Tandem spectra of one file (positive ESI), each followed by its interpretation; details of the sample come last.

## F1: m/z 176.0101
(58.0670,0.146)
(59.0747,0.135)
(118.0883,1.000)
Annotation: Composition C7H7KNO2+; not identified further. Another ion of the same compound would help confirm this. Some main peaks are unassigned, so the spectrum may be mixed. RT 4.5 min.

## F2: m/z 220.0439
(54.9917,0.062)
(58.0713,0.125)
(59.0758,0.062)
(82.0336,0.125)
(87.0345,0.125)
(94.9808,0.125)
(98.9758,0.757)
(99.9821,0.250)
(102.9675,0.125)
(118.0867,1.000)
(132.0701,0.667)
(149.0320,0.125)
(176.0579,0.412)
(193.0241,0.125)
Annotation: Unknown. RT 4.5 min.

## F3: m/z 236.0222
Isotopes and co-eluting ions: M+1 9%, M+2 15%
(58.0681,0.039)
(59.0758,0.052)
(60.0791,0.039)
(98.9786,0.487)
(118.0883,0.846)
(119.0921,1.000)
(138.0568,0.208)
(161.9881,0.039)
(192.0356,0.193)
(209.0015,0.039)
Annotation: Mass differences fit CO2 to 192.0356. RT 4.5 min.

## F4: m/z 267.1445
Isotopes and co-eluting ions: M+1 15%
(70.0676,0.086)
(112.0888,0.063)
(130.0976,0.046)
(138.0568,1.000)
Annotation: Tentative formulas, best first: C12H19N4O3+ (84% of fragment height). The first would be C12H18N4O3 as [M+H]+. Under C12H19N4O3+: peaks explained: 138.0568 C7H8NO2+, 130.0976 C5H12N3O+, 112.0888 C5H10N3+. RT 4.5 min.

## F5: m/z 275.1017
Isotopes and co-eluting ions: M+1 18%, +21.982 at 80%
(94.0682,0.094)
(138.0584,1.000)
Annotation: Composition C14H15N2O4+; not identified further. Another ion of the same compound would help confirm this. Some main peaks are unassigned, so the spectrum may be mixed. RT 4.5 min.

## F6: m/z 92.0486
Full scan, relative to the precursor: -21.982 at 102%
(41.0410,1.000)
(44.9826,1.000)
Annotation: Best ion formula, uncertain: C6H6N+. May be an in-source fragment. Some main peaks are unassigned, so the spectrum may be mixed. RT 4.5 min.

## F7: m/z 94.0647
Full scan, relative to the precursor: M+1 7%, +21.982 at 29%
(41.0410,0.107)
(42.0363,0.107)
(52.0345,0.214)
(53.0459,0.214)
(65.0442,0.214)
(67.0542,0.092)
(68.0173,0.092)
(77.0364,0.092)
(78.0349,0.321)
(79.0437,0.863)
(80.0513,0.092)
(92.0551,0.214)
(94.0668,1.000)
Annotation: Composition C6H8N+; not identified further. Likely class: Pyridines and derivatives. This scan alone may not settle the call. RT 4.5 min.
Candidates for C6H8N [M]+, with the chance of each: N-Methylpyridinium, C[n+]1ccccc1, p=0.30 | none of these, p=0.70
Peak formulas, by exact mass: m/z 94.0668 precursor | m/z 80.0513 C5H6N+ loss of CH2 | m/z 78.0349 C5H4N+ loss of CH4 | m/z 67.0542 C5H7+ loss of HCN

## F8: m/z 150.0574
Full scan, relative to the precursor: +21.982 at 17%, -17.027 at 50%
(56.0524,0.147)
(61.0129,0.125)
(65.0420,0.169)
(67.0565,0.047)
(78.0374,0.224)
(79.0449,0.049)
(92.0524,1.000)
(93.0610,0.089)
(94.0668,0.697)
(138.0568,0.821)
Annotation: Best ion formula, uncertain: C5H12NO2S+. This spectrum alone may not be enough to confirm it. Some main peaks are unassigned, so the spectrum may be mixed. RT 4.5 min.

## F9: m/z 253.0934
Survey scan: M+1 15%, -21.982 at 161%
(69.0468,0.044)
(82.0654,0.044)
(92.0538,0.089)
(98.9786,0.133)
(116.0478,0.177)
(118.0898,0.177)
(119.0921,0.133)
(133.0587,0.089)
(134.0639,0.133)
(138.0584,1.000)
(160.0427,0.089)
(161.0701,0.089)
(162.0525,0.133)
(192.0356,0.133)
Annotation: Best ion formula, uncertain: C13H14N2NaO2+. Another ion of the same compound would help confirm this. Some main peaks are unassigned, so the spectrum may be mixed. RT 4.5 min.

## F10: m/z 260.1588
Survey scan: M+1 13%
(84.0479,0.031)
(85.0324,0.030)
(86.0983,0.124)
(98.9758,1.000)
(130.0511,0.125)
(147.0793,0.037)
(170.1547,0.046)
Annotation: Fragments with one fitting formula: 86.0983 C5H12N+. RT 4.5 min.

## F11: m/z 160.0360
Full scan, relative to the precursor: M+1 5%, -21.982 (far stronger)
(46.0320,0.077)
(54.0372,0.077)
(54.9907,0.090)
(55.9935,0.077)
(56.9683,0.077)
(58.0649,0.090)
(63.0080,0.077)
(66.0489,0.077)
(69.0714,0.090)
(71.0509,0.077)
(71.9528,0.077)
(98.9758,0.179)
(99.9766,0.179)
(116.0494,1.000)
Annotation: No annotation. RT 4.5 min.

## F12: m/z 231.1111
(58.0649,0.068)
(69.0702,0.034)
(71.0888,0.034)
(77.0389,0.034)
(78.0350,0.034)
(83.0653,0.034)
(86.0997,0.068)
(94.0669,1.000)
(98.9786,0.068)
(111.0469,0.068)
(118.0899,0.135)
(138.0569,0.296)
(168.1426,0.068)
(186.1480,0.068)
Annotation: Ion C13H15N2O2+, likely [M+H]+ of C13H14N2O2; structure open. This scan alone may not settle the call. RT 4.5 min.
Peak formulas, by exact mass: m/z 138.0569 C7H8NO2+ loss of C6H7N | m/z 94.0669 C6H8N+ loss of C7H7NO2 | m/z 58.0649 C3H8N+ loss of C10H7NO2

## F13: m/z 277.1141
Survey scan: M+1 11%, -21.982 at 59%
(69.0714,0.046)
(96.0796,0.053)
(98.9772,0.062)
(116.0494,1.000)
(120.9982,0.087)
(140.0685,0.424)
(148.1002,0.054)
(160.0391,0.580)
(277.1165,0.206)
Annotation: Tentative formulas, best first: C12H18N2NaO4+ (70% of fragment height). RT 4.5 min.

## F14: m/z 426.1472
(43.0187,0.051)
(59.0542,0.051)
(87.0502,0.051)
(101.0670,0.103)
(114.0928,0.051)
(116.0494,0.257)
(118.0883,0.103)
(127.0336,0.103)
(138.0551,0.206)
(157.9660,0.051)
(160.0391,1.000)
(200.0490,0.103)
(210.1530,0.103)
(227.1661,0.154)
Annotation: Fragments with one fitting formula: 118.0883 C5H12NO2+, 43.0187 C2H3O+. RT 4.5 min.

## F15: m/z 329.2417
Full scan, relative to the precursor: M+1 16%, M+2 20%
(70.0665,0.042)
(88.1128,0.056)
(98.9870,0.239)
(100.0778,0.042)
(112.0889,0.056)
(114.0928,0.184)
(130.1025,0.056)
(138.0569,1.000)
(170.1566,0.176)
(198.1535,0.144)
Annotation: Best ion formula, uncertain: C17H33N2O4+. This spectrum alone may not be enough to confirm it. RT 4.5 min.
Peak formulas, by exact mass: m/z 170.1566 C10H20NO+ loss of C7H13NO3 | m/z 138.0569 C7H8NO2+ loss of C10H25NO2 | m/z 114.0928 C6H12NO+ | m/z 100.0778 C5H10NO+ | m/z 88.1128 C5H14N+ | m/z 70.0665 C4H8N+

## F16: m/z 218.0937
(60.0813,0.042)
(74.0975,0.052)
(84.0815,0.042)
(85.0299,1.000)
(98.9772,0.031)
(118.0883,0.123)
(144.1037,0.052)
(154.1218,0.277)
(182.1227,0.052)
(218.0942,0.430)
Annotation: Fragments with one fitting formula: 85.0299 C4H5O2+, 74.0975 C4H12N+. Tentative formulas, best first: C9H17NO3P+ (54% of fragment height); C11H12N3O2+ (44% of fragment height). RT 4.5 min.

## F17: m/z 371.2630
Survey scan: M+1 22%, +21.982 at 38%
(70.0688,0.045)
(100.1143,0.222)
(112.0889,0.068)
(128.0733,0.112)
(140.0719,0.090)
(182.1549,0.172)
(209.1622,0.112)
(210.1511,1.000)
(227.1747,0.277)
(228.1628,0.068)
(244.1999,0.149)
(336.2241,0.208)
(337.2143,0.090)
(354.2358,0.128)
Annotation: [M+H]+ of C18H34N4O4; a weak lead is N'-[6-[(6-amino-6-oxohexanoyl)amino]hexyl]hexanediamide, NC(=O)CCCCC(=O)NCCCCCCNC(=O)CCCCC(N)=O or something close to it. RT 4.5 min.
Candidates for C18H34N4O4 [M+H]+, with the chance of each: N'-[6-[(6-amino-6-oxohexanoyl)amino]hexyl]hexanediamide, NC(=O)CCCCC(=O)NCCCCCCNC(=O)CCCCC(N)=O, p=0.43 | none of these, p=0.57
Peak formulas, by exact mass: m/z 228.1628 C12H22NO3+ loss of C6H13N3O | m/z 210.1511 C12H20NO2+ loss of C6H15N3O2 | m/z 209.1622 C7H21N4O3+ loss of C11H14O | m/z 182.1549 C11H20NO+ loss of C7H15N3O3 | m/z 140.0719 C7H10NO2+ | m/z 112.0889 C5H10N3+ | m/z 100.1143 C6H14N+

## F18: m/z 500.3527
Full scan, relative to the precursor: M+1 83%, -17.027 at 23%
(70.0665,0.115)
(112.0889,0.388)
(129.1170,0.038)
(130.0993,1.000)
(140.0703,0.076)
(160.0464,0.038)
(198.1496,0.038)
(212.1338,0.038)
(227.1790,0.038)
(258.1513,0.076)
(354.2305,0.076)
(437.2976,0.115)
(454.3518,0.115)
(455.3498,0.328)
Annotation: Mass differences fit CH2O2 to 454.3518. Fragments with one fitting formula: 70.0665 C4H8N+. RT 4.5 min.

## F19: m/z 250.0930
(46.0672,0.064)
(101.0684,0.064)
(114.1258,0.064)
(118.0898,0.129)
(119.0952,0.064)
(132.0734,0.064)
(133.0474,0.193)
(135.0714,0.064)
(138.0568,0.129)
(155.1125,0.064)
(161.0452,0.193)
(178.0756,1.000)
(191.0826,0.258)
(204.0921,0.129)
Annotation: Best ion formula, uncertain: C10H12N5O3+. RT 4.5 min.
Candidates for C10H13N5O4 [M+H-H2O]+, with the chance of each: Formycin-A, Nc1ncnc2c(C3OC(CO)C(O)C3O)n[nH]c12, p=0.30 | none of these, p=0.70
Peak formulas, by exact mass: m/z 138.0568 C7H8NO2+ loss of C3H4N4O

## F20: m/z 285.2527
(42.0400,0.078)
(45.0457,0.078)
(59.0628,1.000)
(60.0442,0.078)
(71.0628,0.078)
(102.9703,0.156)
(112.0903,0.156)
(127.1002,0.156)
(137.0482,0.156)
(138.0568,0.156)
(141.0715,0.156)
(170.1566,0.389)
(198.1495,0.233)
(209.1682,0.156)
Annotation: Fragments with one fitting formula: 60.0442 C2H6NO+. RT 4.5 min.

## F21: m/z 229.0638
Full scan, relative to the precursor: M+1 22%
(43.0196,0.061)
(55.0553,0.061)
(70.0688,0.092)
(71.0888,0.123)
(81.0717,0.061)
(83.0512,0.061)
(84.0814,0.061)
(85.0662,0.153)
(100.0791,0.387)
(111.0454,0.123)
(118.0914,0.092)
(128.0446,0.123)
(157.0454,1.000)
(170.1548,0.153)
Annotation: Fragments with one fitting formula: 84.0814 C5H10N+, 83.0512 C5H7O+, 81.0717 C6H9+, 55.0553 C4H7+, 43.0196 C2H3O+. RT 4.5 min.

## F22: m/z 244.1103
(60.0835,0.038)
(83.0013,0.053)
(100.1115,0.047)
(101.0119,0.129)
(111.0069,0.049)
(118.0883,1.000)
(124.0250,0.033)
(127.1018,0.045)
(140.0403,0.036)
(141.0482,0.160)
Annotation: Fragments with one fitting formula: 118.0883 C5H12NO2+. Tentative formulas, best first: C10H18N3O2S+ (64% of fragment height). RT 4.6 min.

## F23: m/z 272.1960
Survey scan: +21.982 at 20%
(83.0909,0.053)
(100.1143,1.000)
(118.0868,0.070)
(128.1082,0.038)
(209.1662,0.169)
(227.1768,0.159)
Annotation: Ion C13H26N3O3+, likely [M+H]+ of C13H25N3O3; structure open. RT 4.6 min.
Peak formulas, by exact mass: m/z 227.1768 C12H23N2O2+ loss of CH3NO | m/z 209.1662 C12H21N2O+ loss of CH5NO2 | m/z 118.0868 C5H12NO2+ loss of C8H14N2O | m/z 100.1143 C6H14N+ loss of C7H12N2O3

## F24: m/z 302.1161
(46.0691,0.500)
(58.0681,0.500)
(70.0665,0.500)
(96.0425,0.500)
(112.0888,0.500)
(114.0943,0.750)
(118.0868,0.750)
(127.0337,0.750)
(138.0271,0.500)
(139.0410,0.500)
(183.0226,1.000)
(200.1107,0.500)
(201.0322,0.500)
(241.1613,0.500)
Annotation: Fragments with one fitting formula: 118.0868 C5H12NO2+, 70.0665 C4H8N+. RT 4.6 min.

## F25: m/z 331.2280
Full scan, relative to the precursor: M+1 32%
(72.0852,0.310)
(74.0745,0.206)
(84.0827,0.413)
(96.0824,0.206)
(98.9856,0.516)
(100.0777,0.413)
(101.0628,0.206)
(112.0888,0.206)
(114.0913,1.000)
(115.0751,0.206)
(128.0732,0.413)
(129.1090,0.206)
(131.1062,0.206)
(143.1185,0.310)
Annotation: Fragments with one fitting formula: 100.0777 C5H10NO+, 96.0824 C6H10N+, 84.0827 C5H10N+. RT 4.6 min.

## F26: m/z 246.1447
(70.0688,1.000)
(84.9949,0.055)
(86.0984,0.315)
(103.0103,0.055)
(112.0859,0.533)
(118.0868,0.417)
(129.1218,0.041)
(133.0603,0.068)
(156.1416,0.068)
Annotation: Fragments with one fitting formula: 118.0868 C5H12NO2+, 86.0984 C5H12N+. RT 4.6 min.

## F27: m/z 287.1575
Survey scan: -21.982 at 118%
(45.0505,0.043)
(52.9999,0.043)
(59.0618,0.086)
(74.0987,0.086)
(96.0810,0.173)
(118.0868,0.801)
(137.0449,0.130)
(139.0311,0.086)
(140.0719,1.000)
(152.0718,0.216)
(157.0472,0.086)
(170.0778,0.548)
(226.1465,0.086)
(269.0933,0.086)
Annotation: Fragments with one fitting formula: 118.0868 C5H12NO2+, 59.0618 C2H7N2+. RT 4.6 min.

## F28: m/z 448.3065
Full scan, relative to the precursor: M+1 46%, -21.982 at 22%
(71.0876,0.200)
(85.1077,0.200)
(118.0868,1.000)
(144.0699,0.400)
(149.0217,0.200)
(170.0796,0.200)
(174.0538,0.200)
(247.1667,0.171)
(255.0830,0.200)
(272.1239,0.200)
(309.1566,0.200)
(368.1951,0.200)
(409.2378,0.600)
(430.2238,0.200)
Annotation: Fragments with one fitting formula: 118.0868 C5H12NO2+, 71.0876 C5H11+. RT 4.6 min.

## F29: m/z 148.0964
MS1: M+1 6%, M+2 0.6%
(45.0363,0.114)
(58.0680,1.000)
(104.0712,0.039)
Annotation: Best ion formula, uncertain: C6H14NO3+. Some main peaks are unassigned, so the spectrum may be mixed. RT 4.6 min.

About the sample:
Organism: Haliotis discus hannai
MS platform: ABI Sciex 5600 TripleTOF
Treatment: 31 °C acute heat for 3 hours
Material: hepatopancreas
Method: positive ion mode, HILIC
Acclimation: 30 °C for 62 days
This injection: heat exposure: group H exposure to 31°C for 3hours; chromatography: HILIC; Acquity UPLC BEH Amide (100 x 2.1mm, 1.7µm)
Data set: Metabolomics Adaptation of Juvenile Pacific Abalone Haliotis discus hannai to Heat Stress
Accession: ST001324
